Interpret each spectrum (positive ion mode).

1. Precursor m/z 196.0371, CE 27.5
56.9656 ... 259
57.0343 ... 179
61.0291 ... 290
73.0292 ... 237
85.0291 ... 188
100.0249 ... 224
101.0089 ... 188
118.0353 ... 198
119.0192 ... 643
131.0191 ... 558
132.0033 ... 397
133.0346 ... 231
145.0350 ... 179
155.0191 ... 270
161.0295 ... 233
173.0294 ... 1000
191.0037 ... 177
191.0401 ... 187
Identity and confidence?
Low-mass fragments fit 85.0291 C4H5O2+.

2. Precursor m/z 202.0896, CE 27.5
55.0551 ... 91 <C4H7+>
56.0504 ... 171 <C3H6N+>
58.9959 ... 351 <C2H3S+>
76.0225 ... 59 <C2H6NS+>
79.0549 ... 317 <C6H7+>
81.0706 ... 230 <C6H9+>
82.0659 ... 107 <C5H8N+>
85.0113 ... 1000 <C4H5S+>
86.0066 ... 161 <C3H4NS+>
86.9906 ... 186 <C3H3OS+>
97.0891 ... 80
98.0970 ... 313 <C6H12N+>
105.0009 ... 82 <C3H5O2S+ (loss of C6H11N)>
113.0423 ... 430 <C6H9S+ (loss of C3H7NO2)>
132.0115 ... 151 <C4H6NO2S+ (loss of C5H10)>
156.0846 ... 68 <C8H14NS+ (loss of CH2O2)>
185.0632 ... 50 <C9H13O2S+ (loss of NH3)>
202.0896 ... 132 <precursor>
Identity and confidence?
C9H16NO2S+; most likely C9H15NO2S as [M+H]+. No structure assigned.
Candidates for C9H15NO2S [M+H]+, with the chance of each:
- 0.14 C=CCCCC1NC(C(=O)O)CS1 (in silico)
- 0.86 not listed

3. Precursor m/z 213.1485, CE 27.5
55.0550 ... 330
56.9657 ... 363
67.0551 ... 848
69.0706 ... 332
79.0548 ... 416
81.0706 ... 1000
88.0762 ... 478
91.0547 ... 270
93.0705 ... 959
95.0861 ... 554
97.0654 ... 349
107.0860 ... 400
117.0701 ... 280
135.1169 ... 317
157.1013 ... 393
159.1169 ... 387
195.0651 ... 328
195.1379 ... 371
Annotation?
Mass differences fit H2O to 195.1379, 3 H2O to 159.1169. Low-mass fragments fit 135.1169 C10H15+, 107.0860 C8H11+, 97.0654 C6H9O+, 95.0861 C7H11+, 93.0705 C7H9+, 81.0706 C6H9+, 79.0548 C6H7+.

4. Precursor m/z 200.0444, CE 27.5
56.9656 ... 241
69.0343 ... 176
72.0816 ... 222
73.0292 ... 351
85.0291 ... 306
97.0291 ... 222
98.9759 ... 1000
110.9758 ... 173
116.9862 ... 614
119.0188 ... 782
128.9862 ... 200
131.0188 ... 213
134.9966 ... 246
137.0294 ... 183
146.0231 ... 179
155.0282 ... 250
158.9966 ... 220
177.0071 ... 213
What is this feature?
Probably not a sample metabolite as such: calcium adduct ion, CaC4H13N2O3Na+.

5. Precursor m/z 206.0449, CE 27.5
132.0445 ... 269 <C8H6NO+ (loss of C2H2O3)>
178.0499 ... 1000 <C9H8NO3+ (loss of CO)>
206.0448 ... 518 <precursor>
Identity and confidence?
[M+H]+ of C10H7NO4, probably xanthurenic acid, O=C(O)c1cc(O)c2cccc(O)c2n1. Class: Quinolines and derivatives.
Candidates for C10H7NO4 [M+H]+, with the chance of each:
- 0.72 xanthurenic acid, O=C(O)c1cc(O)c2cccc(O)c2n1
- 0.04 6-hydroxykynurenic acid, O=C(O)c1cc(=O)c2cc(O)ccc2[nH]1
- 0.24 not listed

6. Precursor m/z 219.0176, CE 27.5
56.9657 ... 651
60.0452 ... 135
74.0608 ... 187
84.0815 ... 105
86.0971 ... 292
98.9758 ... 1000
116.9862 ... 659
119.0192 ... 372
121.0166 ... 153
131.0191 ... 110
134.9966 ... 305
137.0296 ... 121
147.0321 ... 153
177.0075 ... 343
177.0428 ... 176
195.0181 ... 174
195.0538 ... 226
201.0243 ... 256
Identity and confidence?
Mass differences fit C2H2O to 177.0075, C6H10O5 to 56.9657.

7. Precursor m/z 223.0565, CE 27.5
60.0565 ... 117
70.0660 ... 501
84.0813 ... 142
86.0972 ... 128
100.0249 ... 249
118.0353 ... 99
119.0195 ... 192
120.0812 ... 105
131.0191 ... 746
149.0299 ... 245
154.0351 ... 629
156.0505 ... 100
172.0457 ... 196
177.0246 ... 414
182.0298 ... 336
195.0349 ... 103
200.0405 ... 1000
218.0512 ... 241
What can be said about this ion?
No annotation.

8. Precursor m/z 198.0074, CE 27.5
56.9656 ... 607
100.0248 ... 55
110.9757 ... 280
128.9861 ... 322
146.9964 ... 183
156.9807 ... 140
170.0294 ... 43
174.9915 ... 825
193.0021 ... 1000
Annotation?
Probably not a sample metabolite as such: calcium adduct ion, CaC6H8NO4+.

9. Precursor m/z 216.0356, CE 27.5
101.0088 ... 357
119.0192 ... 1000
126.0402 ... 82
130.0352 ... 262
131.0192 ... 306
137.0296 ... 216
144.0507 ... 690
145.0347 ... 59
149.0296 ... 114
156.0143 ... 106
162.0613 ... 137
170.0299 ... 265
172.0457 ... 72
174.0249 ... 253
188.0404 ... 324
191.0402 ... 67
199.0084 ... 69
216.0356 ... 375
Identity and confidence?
Probably not a sample metabolite as such: magnesium adduct ion, MgC6H10NO6+.

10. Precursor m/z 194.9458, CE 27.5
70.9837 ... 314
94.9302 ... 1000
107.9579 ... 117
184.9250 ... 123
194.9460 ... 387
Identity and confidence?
Reads as inorganic or metal-containing ion.

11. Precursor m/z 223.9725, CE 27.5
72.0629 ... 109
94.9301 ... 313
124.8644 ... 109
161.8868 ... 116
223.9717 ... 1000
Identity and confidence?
Reads as inorganic or metal-containing ion.

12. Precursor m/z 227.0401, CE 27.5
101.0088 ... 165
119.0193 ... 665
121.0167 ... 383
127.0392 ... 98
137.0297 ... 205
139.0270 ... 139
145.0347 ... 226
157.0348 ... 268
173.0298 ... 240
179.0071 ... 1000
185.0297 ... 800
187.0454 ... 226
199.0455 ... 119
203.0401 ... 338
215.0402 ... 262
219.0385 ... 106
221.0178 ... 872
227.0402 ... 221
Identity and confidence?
Mass differences fit CO to 199.0455, C2H2O to 185.0297.

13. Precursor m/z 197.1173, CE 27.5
70.9587 ... 86
91.0548 ... 170 <C7H7+>
93.0705 ... 185 <C7H9+>
105.0704 ... 295 <C8H9+ (loss of C3H8O3)>
107.0860 ... 1000 <C8H11+ (loss of C3H6O3)>
119.0859 ... 159 <C9H11+ (loss of C2H6O3)>
121.1015 ... 178 <C9H13+ (loss of C2H4O3)>
132.9584 ... 117
133.1013 ... 582 <C10H13+ (loss of CH2O2 + H2O)>
149.0964 ... 111 <C10H13O+ (loss of CH4O2)>
150.9690 ... 195
151.1119 ... 186 <C10H15O+ (loss of CH2O2)>
155.9742 ... 91
161.0963 ... 139 <C11H13O+ (loss of 2 H2O)>
167.1068 ... 256 <C10H15O2+ (loss of CH2O)>
173.9850 ... 131
179.1068 ... 365 <C11H15O2+ (loss of H2O)>
197.1172 ... 502 <precursor>
Which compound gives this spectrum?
[M+H]+ of C11H16O3, probably Loliolide, CC1(C)CC(O)CC2(C)OC(=O)C=C12.
Candidates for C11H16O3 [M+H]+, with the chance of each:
- 0.73 Loliolide, CC1(C)CC(O)CC2(C)OC(=O)C=C12
- 0.05 CC1C2CC(C1CO)C1C(=O)OCC21
- 0.22 not listed

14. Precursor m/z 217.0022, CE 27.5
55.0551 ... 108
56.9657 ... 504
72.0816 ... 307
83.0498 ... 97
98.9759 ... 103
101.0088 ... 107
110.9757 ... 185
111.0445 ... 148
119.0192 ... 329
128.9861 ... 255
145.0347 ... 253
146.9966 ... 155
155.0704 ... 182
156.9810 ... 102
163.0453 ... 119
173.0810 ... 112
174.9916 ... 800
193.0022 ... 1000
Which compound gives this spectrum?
Probably not a sample metabolite as such: calcium adduct ion, CaC6H9O6+.

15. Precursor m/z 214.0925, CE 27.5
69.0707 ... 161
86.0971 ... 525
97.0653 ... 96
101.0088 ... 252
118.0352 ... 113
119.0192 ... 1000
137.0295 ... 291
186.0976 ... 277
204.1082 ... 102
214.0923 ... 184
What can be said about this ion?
Mass differences fit CO to 186.0976.

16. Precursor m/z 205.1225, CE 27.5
60.0452 ... 212
81.0706 ... 209 <C6H9+>
93.0704 ... 222 <C7H9+>
105.0703 ... 262 <C8H9+>
107.0858 ... 196 <C8H11+ (loss of C5H6O2)>
119.0858 ... 201 <C9H11+ (loss of C4H6O2)>
121.0651 ... 308 <C8H9O+ (loss of C5H8O)>
144.0938 ... 258 <C11H12+•>
145.1012 ... 240 <C11H13+ (loss of C2H4O2)>
146.0603 ... 195
149.0235 ... 1000
159.1168 ... 784 <C12H15+ (loss of CH2O2)>
161.0962 ... 246 <C11H13O+ (loss of C2H4O)>
163.1118 ... 602 <C11H15O+ (loss of C2H2O)>
172.0884 ... 286 <C12H12O+•>
177.1276 ... 462 <C12H17O+ (loss of CO)>
187.1117 ... 821 <C13H15O+ (loss of H2O)>
205.1232 ... 493 <precursor>
Identity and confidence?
Ion formula C13H17O2+; adduct and structure open.

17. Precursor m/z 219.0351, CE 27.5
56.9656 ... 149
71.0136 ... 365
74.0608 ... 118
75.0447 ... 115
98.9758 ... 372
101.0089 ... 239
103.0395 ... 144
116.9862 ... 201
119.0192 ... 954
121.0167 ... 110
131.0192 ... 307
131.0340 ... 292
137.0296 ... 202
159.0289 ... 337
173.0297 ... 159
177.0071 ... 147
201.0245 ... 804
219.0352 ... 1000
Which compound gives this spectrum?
Mass differences fit H2O to 201.0245, CH2O2 to 173.0297.

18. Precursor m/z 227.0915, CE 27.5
55.0188 ... 55 <C3H3O+>
55.0551 ... 49 <C4H7+>
65.0395 ... 78 <C5H5+>
67.0551 ... 52 <C5H7+>
73.0292 ... 348 <C3H5O2+>
85.0291 ... 49 <C4H5O2+>
86.0971 ... 64
95.0498 ... 90 <C6H7O+>
100.1126 ... 187
110.0367 ... 44
123.0445 ... 94 <C7H7O2+>
140.0469 ... 507 <C7H8O3+•>
155.0704 ... 591 <C8H11O3+ (loss of C3H4O2)>
171.0658 ... 55 <C8H11O4+ (loss of C3H4O)>
173.0813 ... 46 <C8H13O4+ (loss of C3H2O)>
181.0496 ... 1000 <C9H9O4+ (loss of C2H6O)>
209.0809 ... 193 <C11H13O4+ (loss of H2O)>
227.0903 ... 146 <precursor>
Best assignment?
Tentatively COc1cc(C(=O)CCO)cc(OC)c1O (C11H14O5, [M+H]+). Class: Organooxygen compounds.
Candidates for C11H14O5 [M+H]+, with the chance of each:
- 0.67 COc1cc(C(=O)CCO)cc(OC)c1O
- 0.33 not listed

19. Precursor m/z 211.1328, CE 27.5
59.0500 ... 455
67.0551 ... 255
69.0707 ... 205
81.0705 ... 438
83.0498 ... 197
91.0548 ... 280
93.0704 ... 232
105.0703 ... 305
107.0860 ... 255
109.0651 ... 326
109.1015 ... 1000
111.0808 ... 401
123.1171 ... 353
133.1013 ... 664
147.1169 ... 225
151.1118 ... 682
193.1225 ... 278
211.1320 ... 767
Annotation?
Mass differences fit H2O to 193.1225, C2H4O2 to 151.1118, CH2O2 + H2O to 147.1169. Low-mass fragments fit 151.1118 C10H15O+, 147.1169 C11H15+, 133.1013 C10H13+, 123.1171 C9H15+, 111.0808 C7H11O+, 109.1015 C8H13+, 109.0651 C7H9O+, 107.0860 C8H11+, 105.0703 C8H9+, 93.0704 C7H9+, 91.0548 C7H7+, 83.0498 C5H7O+, 81.0705 C6H9+. Commonly read as 91.0548 (benzyl or tropylium), though other structures fit.

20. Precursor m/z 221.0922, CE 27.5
56.9657 ... 92
70.0659 ... 42 <C4H8N+>
84.0814 ... 40 <C5H10N+>
94.0657 ... 40 <C6H8N+>
98.9759 ... 68
116.9863 ... 45
130.0654 ... 710 <C9H8N+ (loss of C2H5NO3)>
132.0446 ... 401 <C8H6NO+ (loss of C3H7NO2)>
136.0757 ... 77 <C8H10NO+ (loss of C3H3NO2)>
157.0762 ... 370 <C10H9N2+ (loss of CH2O2 + H2O)>
158.0602 ... 819 <C10H8NO+ (loss of CH5NO2)>
175.0868 ... 1000 <C10H11N2O+ (loss of CH2O2)>
203.0816 ... 128 <C11H11N2O2+ (loss of H2O)>
204.0661 ... 51 <C11H10NO3+ (loss of NH3)>
221.0924 ... 185 <precursor>
Identity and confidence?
Tentatively Oxindolylalanine, NC(CC1C(=O)Nc2ccccc21)C(=O)O (C11H12N2O3, [M+H]+).
Candidates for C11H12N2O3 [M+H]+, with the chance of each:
- 0.62 Oxindolylalanine, NC(CC1C(=O)Nc2ccccc21)C(=O)O
- 0.04 O=C(O)C1CC2c3ccccc3NOC2N1
- 0.04 2-(3-amino-2-oxo-3,4-dihydro-1H-quinolin-4-yl)acetic acid, NC1C(=O)Nc2ccccc2C1CC(=O)O
- 0.03 O=C(O)C1CC2(O)c3ccccc3NC2N1
- 0.27 not listed

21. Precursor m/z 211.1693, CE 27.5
55.0551 ... 417 <C4H7+>
67.0550 ... 401 <C5H7+>
71.0499 ... 435 <C4H7O+>
79.0549 ... 479 <C6H7+>
81.0341 ... 984 <C5H5O+>
81.0706 ... 601 <C6H9+>
83.0498 ... 563 <C5H7O+>
83.0861 ... 421 <C6H11+>
91.0548 ... 435 <C7H7+>
93.0704 ... 300 <C7H9+>
95.0498 ... 408 <C6H7O+>
95.0860 ... 393 <C7H11+>
105.0703 ... 616 <C8H9+>
107.0859 ... 1000 <C8H11+>
119.0858 ... 419
135.1169 ... 331 <C10H15+ (loss of C3H8O2)>
175.1482 ... 306 <C13H19+ (loss of 2 H2O)>
193.1221 ... 393
Identity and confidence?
C13H23O2+; most likely C13H22O2 as [M+H]+. No structure assigned.

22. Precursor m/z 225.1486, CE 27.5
71.0500 ... 369 <C4H7O+>
81.0707 ... 87 <C6H9+>
83.0860 ... 69 <C6H11+>
95.0860 ... 84 <C7H11+>
97.0653 ... 91 <C6H9O+>
99.0446 ... 1000 <C5H7O2+>
107.0860 ... 324 <C8H11+>
109.0653 ... 221 <C7H9O+>
121.1014 ... 134 <C9H13+>
123.0808 ... 165 <C8H11O+>
123.1171 ... 145 <C9H15+>
125.0966 ... 63 <C8H13O+>
149.0963 ... 134 <C10H13O+ (loss of C3H8O2)>
165.1274 ... 129 <C11H17O+ (loss of C2H4O2)>
167.1069 ... 245 <C10H15O2+ (loss of C3H6O)>
183.1381 ... 334 <C11H19O2+ (loss of C2H2O)>
207.1382 ... 79 <C13H19O2+ (loss of H2O)>
225.1489 ... 167 <precursor>
Identity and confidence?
C13H21O3+; most likely C13H20O3 as [M+H]+. No structure assigned.

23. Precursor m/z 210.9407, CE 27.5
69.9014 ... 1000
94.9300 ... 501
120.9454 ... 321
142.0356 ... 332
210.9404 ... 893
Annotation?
Reads as inorganic or metal-containing ion.

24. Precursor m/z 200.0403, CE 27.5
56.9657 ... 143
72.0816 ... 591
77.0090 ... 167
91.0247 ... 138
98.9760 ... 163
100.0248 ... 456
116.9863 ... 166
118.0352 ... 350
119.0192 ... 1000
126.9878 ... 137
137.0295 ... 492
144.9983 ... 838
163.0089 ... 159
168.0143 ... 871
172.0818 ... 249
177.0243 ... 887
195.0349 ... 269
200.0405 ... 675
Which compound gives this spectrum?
Mass differences fit CH4O to 168.0143.

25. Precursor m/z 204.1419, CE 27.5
57.0708 ... 710 <C4H9+>
59.9911 ... 285 <CH2NS+>
60.0453 ... 715 <C2H6NO+>
74.9905 ... 57 <C2H3OS+>
84.0451 ... 253 <C4H6NO+>
85.0291 ... 74
88.1127 ... 77 <C5H14N+>
92.0169 ... 56 <C2H6NOS+>
96.0450 ... 83
97.0290 ... 109
114.0555 ... 83
116.0533 ... 497 <C5H10NS+ (loss of C5H12O)>
121.0287 ... 63
126.0553 ... 307
148.0792 ... 553 <C6H14NOS+ (loss of C4H8)>
149.0235 ... 535
172.1156 ... 142 <C9H18NS+ (loss of CH4O)>
204.1410 ... 1000 <precursor>
Which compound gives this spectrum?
Tentatively O-methyl N,N-dibutylcarbamothioate, CCCCN(CCCC)C(=S)OC (C10H21NOS, [M+H]+).
Candidates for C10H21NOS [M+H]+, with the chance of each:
- 0.62 O-methyl N,N-dibutylcarbamothioate, CCCCN(CCCC)C(=S)OC
- 0.38 not listed

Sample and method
Study organism: Raphanus sativus
MS platform: Q Exactive
Dataset: Reference metabolome of Raphanus sativus, several tissues, redundant spectra removed
